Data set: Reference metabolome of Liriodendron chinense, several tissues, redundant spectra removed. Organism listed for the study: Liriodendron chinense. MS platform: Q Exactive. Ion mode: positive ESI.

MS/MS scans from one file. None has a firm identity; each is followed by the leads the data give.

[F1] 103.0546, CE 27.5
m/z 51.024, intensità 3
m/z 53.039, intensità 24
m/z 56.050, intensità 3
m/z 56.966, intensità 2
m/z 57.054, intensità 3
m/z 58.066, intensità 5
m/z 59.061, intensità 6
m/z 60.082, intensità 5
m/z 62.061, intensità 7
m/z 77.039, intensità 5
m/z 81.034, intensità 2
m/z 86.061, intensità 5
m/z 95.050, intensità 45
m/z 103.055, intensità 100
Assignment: Tentative composition C8H7+. The call may need more than this one scan.

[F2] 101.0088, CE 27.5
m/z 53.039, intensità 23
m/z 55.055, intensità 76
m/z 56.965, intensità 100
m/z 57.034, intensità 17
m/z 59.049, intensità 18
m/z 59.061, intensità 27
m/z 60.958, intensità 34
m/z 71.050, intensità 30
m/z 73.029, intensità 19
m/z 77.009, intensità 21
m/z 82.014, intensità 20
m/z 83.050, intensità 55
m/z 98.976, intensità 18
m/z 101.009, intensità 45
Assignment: Unknown.

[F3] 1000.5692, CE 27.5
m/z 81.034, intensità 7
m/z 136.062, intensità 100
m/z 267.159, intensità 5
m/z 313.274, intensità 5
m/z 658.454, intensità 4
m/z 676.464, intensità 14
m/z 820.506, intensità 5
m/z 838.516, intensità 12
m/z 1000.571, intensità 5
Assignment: Neutral losses: C6H10O5 to 838.516, C12H20O10 to 676.464. Low-mass fragments fit 136.062 C5H6N5+.

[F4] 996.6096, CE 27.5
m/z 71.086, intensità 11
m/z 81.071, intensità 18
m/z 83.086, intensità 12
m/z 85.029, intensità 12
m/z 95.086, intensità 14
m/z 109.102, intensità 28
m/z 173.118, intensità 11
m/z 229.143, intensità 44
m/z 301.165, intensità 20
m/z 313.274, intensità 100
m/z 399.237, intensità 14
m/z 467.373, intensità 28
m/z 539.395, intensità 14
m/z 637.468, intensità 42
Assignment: Tentative composition C49H90NO19+.
Peaks:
71.086 C5H11+
81.071 C6H9+
83.086 C6H11+
85.029 C4H5O2+
95.086 C7H11+
109.102 C8H13+
173.118 C9H17O3+
229.143 C12H21O4+
301.165 C15H25O6+
313.274 C19H37O3+
399.237 C21H35O7+
467.373 C28H51O5+
637.468 C37H65O8+

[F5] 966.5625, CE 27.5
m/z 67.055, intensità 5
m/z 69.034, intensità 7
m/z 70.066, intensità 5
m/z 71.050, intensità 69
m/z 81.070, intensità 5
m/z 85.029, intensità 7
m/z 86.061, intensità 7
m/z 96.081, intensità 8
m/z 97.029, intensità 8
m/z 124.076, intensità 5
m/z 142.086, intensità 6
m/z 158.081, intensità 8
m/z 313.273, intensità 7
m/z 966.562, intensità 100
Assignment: Low-mass fragments fit 158.081 C7H12NO3+, 142.086 C7H12NO2+, 124.076 C7H10NO+, 97.029 C5H5O2+, 96.081 C6H10N+, 86.061 C4H8NO+, 85.029 C4H5O2+, 81.070 C6H9+.

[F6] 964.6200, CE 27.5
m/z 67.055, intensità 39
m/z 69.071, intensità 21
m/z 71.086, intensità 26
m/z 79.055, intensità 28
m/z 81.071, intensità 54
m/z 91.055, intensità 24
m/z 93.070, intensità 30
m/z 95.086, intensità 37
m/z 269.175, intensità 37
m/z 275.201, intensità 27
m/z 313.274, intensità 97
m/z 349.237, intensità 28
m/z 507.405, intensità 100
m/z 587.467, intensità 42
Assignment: Low-mass fragments fit 95.086 C7H11+, 93.070 C7H9+, 91.055 C7H7+.

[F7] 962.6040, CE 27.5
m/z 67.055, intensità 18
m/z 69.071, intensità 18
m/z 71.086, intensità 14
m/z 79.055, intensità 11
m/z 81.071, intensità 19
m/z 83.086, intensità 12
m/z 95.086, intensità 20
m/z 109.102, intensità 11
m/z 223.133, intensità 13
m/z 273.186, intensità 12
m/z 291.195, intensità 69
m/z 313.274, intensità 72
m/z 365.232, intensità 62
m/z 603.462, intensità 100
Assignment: Tentative composition C49H88NO17+.
Peaks:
67.055 C5H7+
69.071 C5H9+
71.086 C5H11+
79.055 C6H7+
81.071 C6H9+
83.086 C6H11+
95.086 C7H11+
109.102 C8H13+
223.133 C13H19O3+
273.186 C18H25O2+
291.195 C18H27O3+
313.274 C19H37O3+
365.232 C21H33O5+
603.462 C37H63O6+

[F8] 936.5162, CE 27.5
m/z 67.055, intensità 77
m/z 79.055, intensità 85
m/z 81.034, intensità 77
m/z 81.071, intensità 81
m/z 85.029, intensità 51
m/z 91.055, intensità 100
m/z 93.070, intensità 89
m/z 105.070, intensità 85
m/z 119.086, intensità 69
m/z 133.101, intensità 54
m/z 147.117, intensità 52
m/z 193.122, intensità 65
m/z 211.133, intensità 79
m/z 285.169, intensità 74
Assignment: Tentative composition C45H78NO19+.
Peaks:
67.055 C5H7+
79.055 C6H7+
81.034 C5H5O+
81.071 C6H9+
85.029 C4H5O2+
91.055 C7H7+
93.070 C7H9+
105.070 C8H9+
119.086 C9H11+
133.101 C10H13+
147.117 C11H15+
193.122 C12H17O2+
211.133 C12H19O3+
285.169 C15H25O5+

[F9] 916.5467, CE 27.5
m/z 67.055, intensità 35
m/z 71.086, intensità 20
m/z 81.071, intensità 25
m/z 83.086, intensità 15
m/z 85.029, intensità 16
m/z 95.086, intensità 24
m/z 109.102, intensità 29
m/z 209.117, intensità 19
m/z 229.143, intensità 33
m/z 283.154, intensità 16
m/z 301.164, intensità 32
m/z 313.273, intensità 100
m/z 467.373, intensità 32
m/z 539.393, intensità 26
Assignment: Low-mass fragments fit 109.102 C8H13+, 95.086 C7H11+, 85.029 C4H5O2+.

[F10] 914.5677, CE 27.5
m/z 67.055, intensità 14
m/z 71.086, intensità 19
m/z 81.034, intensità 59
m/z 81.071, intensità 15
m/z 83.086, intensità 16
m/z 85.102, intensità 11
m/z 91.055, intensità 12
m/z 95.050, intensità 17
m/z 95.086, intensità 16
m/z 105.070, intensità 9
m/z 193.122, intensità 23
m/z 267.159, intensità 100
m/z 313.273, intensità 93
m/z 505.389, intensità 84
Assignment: Low-mass fragments fit 105.070 C8H9+, 95.086 C7H11+, 95.050 C6H7O+, 91.055 C7H7+.

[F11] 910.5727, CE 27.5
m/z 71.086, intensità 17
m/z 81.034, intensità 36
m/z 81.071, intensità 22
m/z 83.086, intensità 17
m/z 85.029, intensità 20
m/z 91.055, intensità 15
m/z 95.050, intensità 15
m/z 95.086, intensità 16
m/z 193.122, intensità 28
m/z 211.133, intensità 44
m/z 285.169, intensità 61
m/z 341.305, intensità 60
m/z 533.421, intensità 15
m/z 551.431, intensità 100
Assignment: Ion C45H84NO17+, likely [M+NH4]+ of C45H80O17; structure open.
Peaks:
71.086 C5H11+
81.034 C5H5O+
81.071 C6H9+
83.086 C6H11+
85.029 C4H5O2+
91.055 C7H7+
95.050 C6H7O+
95.086 C7H11+
193.122 C12H17O2+
211.133 C12H19O3+
285.169 C15H25O5+
341.305 C21H41O3+
533.421 C33H57O5+
551.431 C33H59O6+

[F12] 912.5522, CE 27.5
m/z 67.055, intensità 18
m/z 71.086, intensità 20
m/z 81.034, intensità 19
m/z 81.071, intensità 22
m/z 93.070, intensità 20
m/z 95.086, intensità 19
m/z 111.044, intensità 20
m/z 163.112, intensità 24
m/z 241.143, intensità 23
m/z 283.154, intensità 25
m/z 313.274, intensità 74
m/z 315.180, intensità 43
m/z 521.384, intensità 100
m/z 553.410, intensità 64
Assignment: Ion C44H82NO18+, likely [M+NH4]+ of C44H78O18; structure open.
Peaks:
67.055 C5H7+
71.086 C5H11+
81.034 C5H5O+
81.071 C6H9+
93.070 C7H9+
95.086 C7H11+
111.044 C6H7O2+
163.112 C11H15O+
241.143 C13H21O4+
283.154 C15H23O5+
313.274 C19H37O3+
315.180 C16H27O6+
521.384 C31H53O6+
553.410 C32H57O7+

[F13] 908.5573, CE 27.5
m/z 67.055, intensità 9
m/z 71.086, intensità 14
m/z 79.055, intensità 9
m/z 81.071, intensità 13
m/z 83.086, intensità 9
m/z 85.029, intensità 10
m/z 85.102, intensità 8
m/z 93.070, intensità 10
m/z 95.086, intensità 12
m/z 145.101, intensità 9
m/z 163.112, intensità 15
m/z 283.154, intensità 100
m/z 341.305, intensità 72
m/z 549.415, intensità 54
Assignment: Ion C45H82NO17+, likely [M+NH4]+ of C45H78O17; structure open.
Peaks:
67.055 C5H7+
71.086 C5H11+
79.055 C6H7+
81.071 C6H9+
83.086 C6H11+
85.029 C4H5O2+
85.102 C6H13+
93.070 C7H9+
95.086 C7H11+
145.101 C11H13+
163.112 C11H15O+
283.154 C15H23O5+
341.305 C21H41O3+
549.415 C33H57O6+

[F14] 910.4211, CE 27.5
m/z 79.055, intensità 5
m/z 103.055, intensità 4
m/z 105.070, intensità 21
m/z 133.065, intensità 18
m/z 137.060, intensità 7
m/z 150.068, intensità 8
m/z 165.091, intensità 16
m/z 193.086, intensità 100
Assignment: Low-mass fragments fit 137.060 C8H9O2+, 105.070 C8H9+.

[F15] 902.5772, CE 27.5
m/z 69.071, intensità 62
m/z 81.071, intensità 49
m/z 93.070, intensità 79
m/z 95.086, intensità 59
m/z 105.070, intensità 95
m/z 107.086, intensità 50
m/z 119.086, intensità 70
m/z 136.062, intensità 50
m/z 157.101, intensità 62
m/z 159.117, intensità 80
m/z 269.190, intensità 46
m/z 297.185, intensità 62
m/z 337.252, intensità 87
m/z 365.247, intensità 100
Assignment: Low-mass fragments fit 159.117 C12H15+, 157.101 C12H13+, 136.062 C5H6N5+, 119.086 C9H11+, 107.086 C8H11+, 105.070 C8H9+, 95.086 C7H11+, 93.070 C7H9+.

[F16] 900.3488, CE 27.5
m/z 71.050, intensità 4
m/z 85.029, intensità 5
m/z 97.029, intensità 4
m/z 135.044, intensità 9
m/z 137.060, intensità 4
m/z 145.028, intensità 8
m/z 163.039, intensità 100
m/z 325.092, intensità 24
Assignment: Tentative composition C41H58NO21+.
Peaks:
71.050 C4H7O+
85.029 C4H5O2+
135.044 C8H7O2+
137.060 C8H9O2+
145.028 C9H5O2+
163.039 C9H7O3+
325.092 C15H17O8+

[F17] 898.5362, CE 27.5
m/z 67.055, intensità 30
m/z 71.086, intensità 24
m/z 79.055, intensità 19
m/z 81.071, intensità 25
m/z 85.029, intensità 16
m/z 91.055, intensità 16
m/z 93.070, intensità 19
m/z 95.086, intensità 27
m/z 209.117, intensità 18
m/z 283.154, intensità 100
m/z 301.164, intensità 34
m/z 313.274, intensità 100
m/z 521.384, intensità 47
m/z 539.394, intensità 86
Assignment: Tentative composition C43H80NO18+.
Peaks:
67.055 C5H7+
71.086 C5H11+
79.055 C6H7+
81.071 C6H9+
85.029 C4H5O2+
91.055 C7H7+
93.070 C7H9+
95.086 C7H11+
209.117 C12H17O3+
283.154 C15H23O5+
301.164 C15H25O6+
313.274 C19H37O3+
521.384 C31H53O6+
539.394 C31H55O7+

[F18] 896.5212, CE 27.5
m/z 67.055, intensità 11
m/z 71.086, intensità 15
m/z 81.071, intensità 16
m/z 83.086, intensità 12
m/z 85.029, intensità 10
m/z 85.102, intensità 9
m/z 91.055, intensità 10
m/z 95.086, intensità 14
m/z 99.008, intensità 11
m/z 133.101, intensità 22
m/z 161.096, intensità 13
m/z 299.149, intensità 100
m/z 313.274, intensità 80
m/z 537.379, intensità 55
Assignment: Ion C43H78NO18+, likely [M+NH4]+ of C43H74O18; structure open.
Peaks:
67.055 C5H7+
71.086 C5H11+
81.071 C6H9+
83.086 C6H11+
85.029 C4H5O2+
85.102 C6H13+
91.055 C7H7+
95.086 C7H11+
99.008 C4H3O3+
133.101 C10H13+
161.096 C11H13O+
299.149 C15H23O6+
313.274 C19H37O3+
537.379 C31H53O7+

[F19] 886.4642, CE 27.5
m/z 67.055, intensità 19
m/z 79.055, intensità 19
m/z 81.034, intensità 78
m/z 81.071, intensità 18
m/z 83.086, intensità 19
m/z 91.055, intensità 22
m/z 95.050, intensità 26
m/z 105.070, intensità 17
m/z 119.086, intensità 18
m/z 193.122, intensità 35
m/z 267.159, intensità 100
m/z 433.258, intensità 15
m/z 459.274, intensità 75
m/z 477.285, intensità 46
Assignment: Low-mass fragments fit 119.086 C9H11+, 105.070 C8H9+, 95.050 C6H7O+, 91.055 C7H7+.

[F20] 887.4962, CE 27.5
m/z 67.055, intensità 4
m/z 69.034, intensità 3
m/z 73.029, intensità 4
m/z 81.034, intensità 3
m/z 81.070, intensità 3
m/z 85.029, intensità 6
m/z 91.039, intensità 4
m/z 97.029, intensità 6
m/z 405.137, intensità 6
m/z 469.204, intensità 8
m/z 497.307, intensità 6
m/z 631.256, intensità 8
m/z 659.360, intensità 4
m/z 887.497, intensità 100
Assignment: Ion C43H76NaO17+, likely [M+Na]+ of C43H76O17; structure open.
Peaks:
67.055 C5H7+
69.034 C4H5O+
73.029 C3H5O2+
81.034 C5H5O+
81.070 C6H9+
85.029 C4H5O2+
91.039 C3H7O3+
97.029 C5H5O2+
405.137 C15H26NaO11+
469.204 C21H34NaO10+
631.256 C27H44NaO15+
887.497 C43H76NaO17+ precursor

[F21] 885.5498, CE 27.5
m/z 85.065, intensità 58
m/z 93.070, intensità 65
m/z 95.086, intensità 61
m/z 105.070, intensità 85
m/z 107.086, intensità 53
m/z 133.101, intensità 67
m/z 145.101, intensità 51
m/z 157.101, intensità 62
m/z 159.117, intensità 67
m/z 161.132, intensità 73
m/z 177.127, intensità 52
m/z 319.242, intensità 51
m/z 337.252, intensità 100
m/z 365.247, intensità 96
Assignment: Low-mass fragments fit 161.132 C12H17+, 159.117 C12H15+, 157.101 C12H13+, 145.101 C11H13+, 133.101 C10H13+, 107.086 C8H11+, 105.070 C8H9+, 95.086 C7H11+, 93.070 C7H9+.

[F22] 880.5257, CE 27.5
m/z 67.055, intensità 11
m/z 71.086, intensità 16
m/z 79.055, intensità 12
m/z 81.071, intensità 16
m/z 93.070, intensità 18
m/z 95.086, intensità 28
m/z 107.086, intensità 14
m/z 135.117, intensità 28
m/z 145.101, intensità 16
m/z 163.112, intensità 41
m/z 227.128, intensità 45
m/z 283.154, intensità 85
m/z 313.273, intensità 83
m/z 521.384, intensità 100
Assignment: Ion C43H78NO17+, likely [M+NH4]+ of C43H74O17; structure open.
Peaks:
67.055 C5H7+
71.086 C5H11+
79.055 C6H7+
81.071 C6H9+
93.070 C7H9+
95.086 C7H11+
107.086 C8H11+
135.117 C10H15+
145.101 C11H13+
163.112 C11H15O+
227.128 C12H19O4+
283.154 C15H23O5+
313.273 C19H37O3+
521.384 C31H53O6+

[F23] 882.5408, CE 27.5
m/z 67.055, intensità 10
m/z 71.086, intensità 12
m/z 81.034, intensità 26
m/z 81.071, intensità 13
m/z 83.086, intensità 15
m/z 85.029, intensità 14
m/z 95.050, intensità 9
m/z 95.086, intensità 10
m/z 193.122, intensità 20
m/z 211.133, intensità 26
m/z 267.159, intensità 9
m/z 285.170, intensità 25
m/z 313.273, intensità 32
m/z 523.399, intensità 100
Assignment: Ion C43H80NO17+, likely [M+NH4]+ of C43H76O17; structure open.
Peaks:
67.055 C5H7+
71.086 C5H11+
81.034 C5H5O+
81.071 C6H9+
83.086 C6H11+
85.029 C4H5O2+
95.050 C6H7O+
95.086 C7H11+
193.122 C12H17O2+
211.133 C12H19O3+
267.159 C15H23O4+
285.170 C15H25O5+
313.273 C19H37O3+
523.399 C31H55O6+

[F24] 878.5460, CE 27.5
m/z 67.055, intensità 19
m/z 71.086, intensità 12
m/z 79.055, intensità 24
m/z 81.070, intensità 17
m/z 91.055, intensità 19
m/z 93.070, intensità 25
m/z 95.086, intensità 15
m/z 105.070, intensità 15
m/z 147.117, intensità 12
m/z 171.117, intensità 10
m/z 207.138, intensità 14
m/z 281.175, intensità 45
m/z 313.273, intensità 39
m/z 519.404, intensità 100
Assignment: Ion C44H80NO16+, likely [M+NH4]+ of C44H76O16; structure open.
Peaks:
67.055 C5H7+
71.086 C5H11+
79.055 C6H7+
81.070 C6H9+
91.055 C7H7+
93.070 C7H9+
95.086 C7H11+
105.070 C8H9+
147.117 C11H15+
171.117 C13H15+
207.138 C13H19O2+
281.175 C16H25O4+
313.273 C19H37O3+
519.404 C32H55O5+

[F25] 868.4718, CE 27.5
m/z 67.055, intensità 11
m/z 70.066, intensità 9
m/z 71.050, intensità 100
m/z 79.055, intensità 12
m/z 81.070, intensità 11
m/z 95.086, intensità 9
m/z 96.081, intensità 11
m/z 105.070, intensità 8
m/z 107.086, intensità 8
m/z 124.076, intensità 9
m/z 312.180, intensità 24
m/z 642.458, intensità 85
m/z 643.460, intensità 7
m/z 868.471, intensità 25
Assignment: Low-mass fragments fit 124.076 C7H10NO+, 107.086 C8H11+, 105.070 C8H9+, 96.081 C6H10N+, 95.086 C7H11+.

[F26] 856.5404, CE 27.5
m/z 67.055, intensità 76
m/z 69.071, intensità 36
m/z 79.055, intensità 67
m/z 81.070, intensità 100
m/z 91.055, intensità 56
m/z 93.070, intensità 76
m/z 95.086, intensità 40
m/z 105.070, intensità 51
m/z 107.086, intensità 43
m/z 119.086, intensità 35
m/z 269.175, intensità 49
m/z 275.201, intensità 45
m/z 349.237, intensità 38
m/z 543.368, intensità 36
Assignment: Low-mass fragments fit 119.086 C9H11+, 107.086 C8H11+, 105.070 C8H9+, 95.086 C7H11+, 93.070 C7H9+, 91.055 C7H7+.

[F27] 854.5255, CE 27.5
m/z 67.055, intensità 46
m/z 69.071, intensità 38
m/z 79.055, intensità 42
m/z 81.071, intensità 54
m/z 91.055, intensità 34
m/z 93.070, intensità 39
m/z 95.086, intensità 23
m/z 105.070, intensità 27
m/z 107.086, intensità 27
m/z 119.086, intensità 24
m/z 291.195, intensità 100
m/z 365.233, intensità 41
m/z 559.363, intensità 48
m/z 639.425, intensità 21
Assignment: Low-mass fragments fit 119.086 C9H11+, 107.086 C8H11+, 105.070 C8H9+, 95.086 C7H11+, 93.070 C7H9+, 91.055 C7H7+.

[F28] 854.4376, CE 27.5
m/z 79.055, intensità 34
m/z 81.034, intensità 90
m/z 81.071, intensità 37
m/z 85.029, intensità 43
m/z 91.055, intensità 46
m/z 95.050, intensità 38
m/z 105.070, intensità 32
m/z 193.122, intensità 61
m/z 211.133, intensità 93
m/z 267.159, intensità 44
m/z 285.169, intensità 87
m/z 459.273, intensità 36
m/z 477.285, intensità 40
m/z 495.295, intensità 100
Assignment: Tentative composition C39H68NO19+.
Peaks:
79.055 C6H7+
81.034 C5H5O+
81.071 C6H9+
85.029 C4H5O2+
91.055 C7H7+
95.050 C6H7O+
105.070 C8H9+
193.122 C12H17O2+
211.133 C12H19O3+
267.159 C15H23O4+
285.169 C15H25O5+
459.273 C27H39O6+
477.285 C27H41O7+
495.295 C27H43O8+

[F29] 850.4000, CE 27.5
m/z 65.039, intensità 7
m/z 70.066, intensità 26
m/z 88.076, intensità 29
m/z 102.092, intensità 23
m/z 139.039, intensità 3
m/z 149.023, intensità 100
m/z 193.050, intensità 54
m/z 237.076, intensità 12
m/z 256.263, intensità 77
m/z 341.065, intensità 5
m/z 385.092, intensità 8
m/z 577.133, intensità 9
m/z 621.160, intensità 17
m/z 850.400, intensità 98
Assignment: Low-mass fragments fit 102.092 C5H12NO+, 88.076 C4H10NO+.
